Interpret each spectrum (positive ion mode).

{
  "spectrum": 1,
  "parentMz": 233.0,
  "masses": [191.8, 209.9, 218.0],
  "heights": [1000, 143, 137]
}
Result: Likely inorganic or metal-containing ion. Confidence 0.65. Eluted at 538 s. CE 35.

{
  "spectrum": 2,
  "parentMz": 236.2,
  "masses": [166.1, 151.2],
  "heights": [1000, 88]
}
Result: Best ion formula, uncertain: C14H22NO2+. The spectrum may be mixed. Eluted at 710 s. CE 35.

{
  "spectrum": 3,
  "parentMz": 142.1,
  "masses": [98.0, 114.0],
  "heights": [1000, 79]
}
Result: Best ion formula, uncertain: C6H12N3O+. Eluted at 762 s. CE 35.

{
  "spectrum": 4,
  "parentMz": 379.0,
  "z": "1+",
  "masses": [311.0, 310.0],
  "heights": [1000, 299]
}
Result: Likely inorganic or metal-containing ion. This scan alone may not settle the call. Confidence 0.78. Eluted at 772 s. CE 35.

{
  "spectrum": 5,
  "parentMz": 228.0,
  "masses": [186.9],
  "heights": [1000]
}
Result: Likely inorganic or metal-containing ion. Confidence 0.65. Eluted at 777 s. CE 35.

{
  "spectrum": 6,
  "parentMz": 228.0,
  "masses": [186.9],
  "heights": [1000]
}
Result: Likely inorganic or metal-containing ion. Confidence 0.65. Eluted at 827 s. CE 35.

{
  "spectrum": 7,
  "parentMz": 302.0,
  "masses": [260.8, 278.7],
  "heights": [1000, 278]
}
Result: Likely inorganic or metal-containing ion. Confidence 0.65. Eluted at 845 s. CE 35.

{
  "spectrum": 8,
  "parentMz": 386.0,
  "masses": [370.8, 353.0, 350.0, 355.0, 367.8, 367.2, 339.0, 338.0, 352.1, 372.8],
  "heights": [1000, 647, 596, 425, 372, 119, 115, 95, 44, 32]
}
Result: Likely inorganic or metal-containing ion. Confidence 0.65. Eluted at 892 s. CE 35.

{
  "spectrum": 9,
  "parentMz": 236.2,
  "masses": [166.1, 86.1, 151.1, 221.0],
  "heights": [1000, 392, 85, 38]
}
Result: Best ion formula, uncertain: C14H22NO2+. The spectrum may be mixed. Eluted at 921 s. CE 35.

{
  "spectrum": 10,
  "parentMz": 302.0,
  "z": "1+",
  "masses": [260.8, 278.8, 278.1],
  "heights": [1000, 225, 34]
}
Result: Likely inorganic or metal-containing ion. Confidence 0.65. Eluted at 993 s. CE 35.

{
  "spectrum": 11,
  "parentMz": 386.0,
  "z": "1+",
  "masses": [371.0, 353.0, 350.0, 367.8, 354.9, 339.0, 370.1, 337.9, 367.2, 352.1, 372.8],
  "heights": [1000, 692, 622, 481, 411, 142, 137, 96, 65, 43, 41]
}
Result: Likely inorganic or metal-containing ion. This scan alone may not settle the call. Confidence 0.78. Eluted at 1086 s. CE 35.

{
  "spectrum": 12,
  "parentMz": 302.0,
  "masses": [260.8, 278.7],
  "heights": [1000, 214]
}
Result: Likely inorganic or metal-containing ion. Confidence 0.65. Eluted at 1100 s. CE 35.

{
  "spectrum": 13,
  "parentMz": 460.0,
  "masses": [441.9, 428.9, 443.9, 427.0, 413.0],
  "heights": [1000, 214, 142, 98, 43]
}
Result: Likely inorganic or metal-containing ion. Confidence 0.65. Eluted at 1126 s. CE 35.

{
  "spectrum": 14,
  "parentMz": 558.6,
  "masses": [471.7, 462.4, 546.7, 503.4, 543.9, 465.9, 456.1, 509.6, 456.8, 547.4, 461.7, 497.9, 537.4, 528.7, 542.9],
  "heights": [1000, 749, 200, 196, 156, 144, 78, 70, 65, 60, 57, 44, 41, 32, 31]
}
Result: Likely inorganic or metal-containing ion. Confidence 0.65. The spectrum may be mixed. Eluted at 1208 s. CE 35.

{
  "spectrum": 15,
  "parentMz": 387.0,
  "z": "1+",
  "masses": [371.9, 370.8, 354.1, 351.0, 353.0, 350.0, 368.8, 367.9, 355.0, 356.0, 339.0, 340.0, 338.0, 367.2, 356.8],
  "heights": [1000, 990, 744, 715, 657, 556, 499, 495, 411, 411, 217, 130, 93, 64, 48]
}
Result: Likely inorganic or metal-containing ion. Confidence 0.65. Eluted at 1260 s. CE 35.

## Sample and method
Instrument: LTQ-FT (Thermo Fisher Scientific)
This injection: a blank or control run
Dataset: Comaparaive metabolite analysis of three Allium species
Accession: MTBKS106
